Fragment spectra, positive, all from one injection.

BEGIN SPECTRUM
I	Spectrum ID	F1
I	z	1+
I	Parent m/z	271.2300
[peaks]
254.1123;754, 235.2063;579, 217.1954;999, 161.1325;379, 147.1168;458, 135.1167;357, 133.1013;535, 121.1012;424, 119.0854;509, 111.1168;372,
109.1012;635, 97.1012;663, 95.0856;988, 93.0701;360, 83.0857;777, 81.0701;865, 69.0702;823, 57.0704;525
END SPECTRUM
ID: Fragments with one fitting formula: 69.0702 C5H9+, 57.0704 C4H9+. Elutes at 237 s.

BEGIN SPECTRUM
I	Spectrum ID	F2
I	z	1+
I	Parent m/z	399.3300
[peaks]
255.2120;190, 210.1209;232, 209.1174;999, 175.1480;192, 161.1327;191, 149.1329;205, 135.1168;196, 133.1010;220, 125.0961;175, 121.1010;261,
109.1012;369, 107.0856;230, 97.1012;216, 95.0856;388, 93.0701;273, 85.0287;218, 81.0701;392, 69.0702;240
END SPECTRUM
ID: Tentative composition C23H44NO4+. What was isolated is the M+1 isotope of that ion. Estimated probability 0.84. Elutes at 237 s.

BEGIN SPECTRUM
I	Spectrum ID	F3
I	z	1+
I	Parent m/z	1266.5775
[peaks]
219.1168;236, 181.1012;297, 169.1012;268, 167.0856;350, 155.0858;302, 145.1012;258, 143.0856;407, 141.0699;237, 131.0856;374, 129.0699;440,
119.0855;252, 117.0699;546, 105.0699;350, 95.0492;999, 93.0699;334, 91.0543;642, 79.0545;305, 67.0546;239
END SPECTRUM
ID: Fragments with one fitting formula: 169.1012 C13H13+, 155.0858 C12H11+, 145.1012 C11H13+, 143.0856 C11H11+, 141.0699 C11H9+, 131.0856 C10H11+, 129.0699 C10H9+, 119.0855 C9H11+, 117.0699 C9H9+, 105.0699 C8H9+, 93.0699 C7H9+, 91.0543 C7H7+, 79.0545 C6H7+, 67.0546 C5H7+. Elutes at 237 s.

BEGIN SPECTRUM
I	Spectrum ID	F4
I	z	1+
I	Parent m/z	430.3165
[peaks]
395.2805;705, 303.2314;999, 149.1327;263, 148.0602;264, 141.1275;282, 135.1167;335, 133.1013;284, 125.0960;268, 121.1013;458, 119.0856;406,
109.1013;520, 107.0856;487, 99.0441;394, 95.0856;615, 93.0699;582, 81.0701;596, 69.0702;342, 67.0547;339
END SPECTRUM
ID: Tentatively 2-(12-hydroxyoctadecanoylamino)pentanedioic acid, CCCCCCC(O)CCCCCCCCCCC(=O)NC(CCC(=O)O)C(=O)O or a related isomer (C23H43NO6, [M+H]+). This scan alone may not settle the call. Estimated probability 0.52. Elutes at 237 s.
Chance of each structure for C23H43NO6 [M+H]+: 30% 2-(12-hydroxyoctadecanoylamino)pentanedioic acid, CCCCCCC(O)CCCCCCCCCCC(=O)NC(CCC(=O)O)C(=O)O | 6% 3-hydroxyoctadecanoyl glutamic acid, CCCCCCCCCCCCCCCC(O)CC(=O)NC(CCC(=O)O)C(=O)O (in silico) | 64% something else
Peak formulas, by exact mass: 67.0547 C5H7+ | 69.0702 C5H9+ | 81.0701 C6H9+ | 93.0699 C7H9+ | 95.0856 C7H11+ | 99.0441 C5H7O2+ | 107.0856 C8H11+ | 109.1013 C8H13+ | 119.0856 C9H11+ | 121.1013 C9H13+ | 125.0960 C8H13O+ | 133.1013 C10H13+ | 135.1167 C10H15+ | 141.1275 C9H17O+ | 148.0602 C5H10NO4+ | 149.1327 C11H17+ | 303.2314 C20H31O2+ | 395.2805 C23H39O5+ (H2O + NH3 lost)

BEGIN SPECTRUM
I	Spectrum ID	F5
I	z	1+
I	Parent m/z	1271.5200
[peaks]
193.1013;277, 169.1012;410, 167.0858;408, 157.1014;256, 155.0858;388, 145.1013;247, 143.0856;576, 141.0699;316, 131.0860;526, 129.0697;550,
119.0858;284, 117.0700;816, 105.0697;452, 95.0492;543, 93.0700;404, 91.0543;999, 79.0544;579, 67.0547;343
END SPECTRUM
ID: Fragments with one fitting formula: 169.1012 C13H13+, 157.1014 C12H13+, 155.0858 C12H11+, 145.1013 C11H13+, 143.0856 C11H11+, 141.0699 C11H9+, 131.0860 C10H11+, 129.0697 C10H9+, 119.0858 C9H11+, 117.0700 C9H9+, 105.0697 C8H9+, 93.0700 C7H9+, 91.0543 C7H7+, 79.0544 C6H7+, 67.0547 C5H7+. Elutes at 238 s.

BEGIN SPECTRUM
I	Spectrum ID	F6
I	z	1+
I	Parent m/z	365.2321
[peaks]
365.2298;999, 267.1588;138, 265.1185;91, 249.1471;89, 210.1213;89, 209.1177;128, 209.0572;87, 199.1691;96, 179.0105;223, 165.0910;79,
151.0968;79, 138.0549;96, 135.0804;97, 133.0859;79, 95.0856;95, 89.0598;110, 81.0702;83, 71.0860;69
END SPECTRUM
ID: Composition C21H33O5+; not identified further. This scan alone may not settle the call. Estimated probability 0.93. Elutes at 238 s.
Peak formulas, by exact mass: 71.0860 C5H11+ | 81.0702 C6H9+ | 95.0856 C7H11+ | 135.0804 C9H11O+ | 151.0968 C6H15O4+ | 165.0910 C10H13O2+ | 199.1691 C12H23O2+ | 209.1177 C12H17O3+ | 249.1471 C15H21O3+ | 267.1588 C15H23O4+ (C6H10O lost) | 365.2298 C21H33O5+ (precursor)

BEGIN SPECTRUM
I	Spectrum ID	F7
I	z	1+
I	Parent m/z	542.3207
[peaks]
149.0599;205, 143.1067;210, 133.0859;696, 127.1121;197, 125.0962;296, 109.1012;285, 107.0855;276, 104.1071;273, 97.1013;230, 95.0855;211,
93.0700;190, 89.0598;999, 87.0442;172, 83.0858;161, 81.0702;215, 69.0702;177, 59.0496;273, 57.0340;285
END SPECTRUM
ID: Fragments with one fitting formula: 109.1012 C8H13+, 107.0855 C8H11+, 104.1071 C5H14NO+, 97.1013 C7H13+, 95.0855 C7H11+, 93.0700 C7H9+, 89.0598 C4H9O2+, 87.0442 C4H7O2+, 83.0858 C6H11+, 81.0702 C6H9+, 69.0702 C5H9+, 59.0496 C3H7O+, 57.0340 C3H5O+. Formula candidates: C28H49NO7P+ (100% of fragment height). Elutes at 239 s.

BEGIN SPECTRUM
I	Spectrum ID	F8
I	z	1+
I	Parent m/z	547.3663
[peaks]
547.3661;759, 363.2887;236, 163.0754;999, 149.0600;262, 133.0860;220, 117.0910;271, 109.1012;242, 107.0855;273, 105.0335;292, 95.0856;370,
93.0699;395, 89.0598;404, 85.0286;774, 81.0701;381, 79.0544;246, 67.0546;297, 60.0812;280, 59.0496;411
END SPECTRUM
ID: Fragments with one fitting formula: 109.1012 C8H13+, 107.0855 C8H11+, 95.0856 C7H11+, 93.0699 C7H9+, 89.0598 C4H9O2+, 85.0286 C4H5O2+, 81.0701 C6H9+, 79.0544 C6H7+, 67.0546 C5H7+, 60.0812 C3H10N+, 59.0496 C3H7O+. Elutes at 239 s.

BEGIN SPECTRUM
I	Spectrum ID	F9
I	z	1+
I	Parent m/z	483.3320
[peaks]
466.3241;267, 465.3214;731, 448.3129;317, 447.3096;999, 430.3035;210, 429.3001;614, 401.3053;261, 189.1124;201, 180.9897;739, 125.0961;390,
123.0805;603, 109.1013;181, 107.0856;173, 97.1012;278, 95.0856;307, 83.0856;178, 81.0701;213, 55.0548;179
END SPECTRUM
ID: Composition C27H47O7+; not identified further. This scan alone may not settle the call. Estimated probability 0.90. Elutes at 239 s.
Peak formulas, by exact mass: 55.0548 C4H7+ | 81.0701 C6H9+ | 83.0856 C6H11+ | 95.0856 C7H11+ | 97.1012 C7H13+ | 107.0856 C8H11+ | 109.1013 C8H13+ | 123.0805 C8H11O+ | 125.0961 C8H13O+ | 189.1124 C9H17O4+ | 401.3053 C26H41O3+ (CH6O4 lost) | 429.3001 C27H41O4+ (3 H2O lost) | 447.3096 C27H43O5+ (2 H2O lost) | 465.3214 C27H45O6+ (H2O lost)

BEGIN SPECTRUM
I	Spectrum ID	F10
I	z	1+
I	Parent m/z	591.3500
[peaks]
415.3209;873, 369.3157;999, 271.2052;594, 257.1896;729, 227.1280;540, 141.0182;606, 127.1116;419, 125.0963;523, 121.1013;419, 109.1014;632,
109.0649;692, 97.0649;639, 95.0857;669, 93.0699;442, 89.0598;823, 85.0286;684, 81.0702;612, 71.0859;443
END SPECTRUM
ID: Mass differences fit C6H8O6 to 415.3209. Fragments with one fitting formula: 121.1013 C9H13+, 109.1014 C8H13+, 95.0857 C7H11+, 93.0699 C7H9+, 89.0598 C4H9O2+, 85.0286 C4H5O2+, 81.0702 C6H9+, 71.0859 C5H11+. Formula candidates: C33H51O9+ (100% of fragment height). Elutes at 239 s.

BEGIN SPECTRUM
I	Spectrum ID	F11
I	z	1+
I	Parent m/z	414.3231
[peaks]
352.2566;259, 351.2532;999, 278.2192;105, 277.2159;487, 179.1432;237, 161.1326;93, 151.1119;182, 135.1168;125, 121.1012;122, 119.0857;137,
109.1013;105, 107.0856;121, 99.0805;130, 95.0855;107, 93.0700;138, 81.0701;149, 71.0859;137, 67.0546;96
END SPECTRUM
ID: C23H44NO5+; most likely C23H40O5 as [M+NH4]+. No structure assigned. Estimated probability 0.88. Elutes at 240 s.
Peak formulas, by exact mass: 67.0546 C5H7+ | 71.0859 C5H11+ | 81.0701 C6H9+ | 93.0700 C7H9+ | 95.0855 C7H11+ | 99.0805 C6H11O+ | 107.0856 C8H11+ | 109.1013 C8H13+ | 119.0857 C9H11+ | 121.1012 C9H13+ | 135.1168 C10H15+ | 151.1119 C10H15O+ | 161.1326 C12H17+ | 179.1432 C12H19O+ | 351.2532 C21H35O4+ (C2H9NO lost)

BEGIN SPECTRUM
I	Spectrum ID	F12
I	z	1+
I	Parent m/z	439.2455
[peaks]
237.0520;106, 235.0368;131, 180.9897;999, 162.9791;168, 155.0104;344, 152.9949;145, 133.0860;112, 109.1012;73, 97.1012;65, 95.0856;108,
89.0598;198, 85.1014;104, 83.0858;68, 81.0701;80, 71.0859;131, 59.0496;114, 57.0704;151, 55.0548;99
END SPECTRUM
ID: C20H40O8P+; most likely C20H39O8P as [M+H]+. No structure assigned. This scan alone may not settle the call. Estimated probability 0.74. Elutes at 240 s.
Peak formulas, by exact mass: 55.0548 C4H7+ | 57.0704 C4H9+ | 59.0496 C3H7O+ | 71.0859 C5H11+ | 81.0701 C6H9+ | 83.0858 C6H11+ | 85.1014 C6H13+ | 89.0598 C4H9O2+ | 95.0856 C7H11+ | 97.1012 C7H13+ | 109.1012 C8H13+ | 133.0860 C6H13O3+ | 152.9949 C3H6O5P+ | 155.0104 C3H8O5P+ | 162.9791 C4H4O5P+ | 180.9897 C4H6O6P+ | 235.0368 C8H12O6P+ | 237.0520 C8H14O6P+

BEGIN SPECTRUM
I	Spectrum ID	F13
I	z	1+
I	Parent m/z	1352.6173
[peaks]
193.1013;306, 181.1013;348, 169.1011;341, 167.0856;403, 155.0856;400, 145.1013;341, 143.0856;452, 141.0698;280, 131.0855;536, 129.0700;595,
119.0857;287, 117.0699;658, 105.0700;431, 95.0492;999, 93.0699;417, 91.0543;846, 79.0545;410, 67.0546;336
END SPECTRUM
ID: Fragments with one fitting formula: 169.1011 C13H13+, 155.0856 C12H11+, 145.1013 C11H13+, 143.0856 C11H11+, 141.0698 C11H9+, 131.0855 C10H11+, 129.0700 C10H9+, 119.0857 C9H11+, 117.0699 C9H9+, 105.0700 C8H9+, 93.0699 C7H9+, 91.0543 C7H7+, 79.0545 C6H7+, 67.0546 C5H7+. Elutes at 241 s.

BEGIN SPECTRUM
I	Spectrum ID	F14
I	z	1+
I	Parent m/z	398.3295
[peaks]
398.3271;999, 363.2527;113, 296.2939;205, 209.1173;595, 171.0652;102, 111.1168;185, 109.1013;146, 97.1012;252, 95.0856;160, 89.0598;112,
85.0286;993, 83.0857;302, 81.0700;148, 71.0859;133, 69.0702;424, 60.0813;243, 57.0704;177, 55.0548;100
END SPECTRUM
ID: Fragments with one fitting formula: 111.1168 C8H15+, 109.1013 C8H13+, 97.1012 C7H13+, 95.0856 C7H11+, 89.0598 C4H9O2+, 85.0286 C4H5O2+, 83.0857 C6H11+, 81.0700 C6H9+, 71.0859 C5H11+, 69.0702 C5H9+, 60.0813 C3H10N+, 57.0704 C4H9+, 55.0548 C4H7+. Elutes at 241 s.

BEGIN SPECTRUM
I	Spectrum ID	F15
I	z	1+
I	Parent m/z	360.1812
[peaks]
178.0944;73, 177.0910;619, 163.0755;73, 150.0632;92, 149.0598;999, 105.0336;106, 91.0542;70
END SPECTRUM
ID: C20H26NO5+; most likely C20H22O5 as [M+NH4]+. No structure assigned. Estimated probability 0.87. Elutes at 242 s.
Chance of each structure for C20H22O5 [M+NH4]+: 5% Di(propylene glycol) dibenzoate, CC(COCC(C)OC(=O)c1ccccc1)OC(=O)c1ccccc1 | 5% O=C(CCc1ccccc1)OCCOCCOC(=O)c1ccccc1 (in silico) | 90% something else
Peak formulas, by exact mass: 91.0542 C7H7+ | 105.0336 C7H5O+ | 149.0598 C9H9O2+ | 163.0755 C10H11O2+ | 177.0910 C11H13O2+

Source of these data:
Species: Homo sapiens
Acquired on: Q Exactive
This injection: extract: ethanol-water (9:1); method: C18 reverse phase, positive ESI, Q Exactive; time: day 14; material: feces
Keywords: SEED, untargeted metabolomics, fecal
Repository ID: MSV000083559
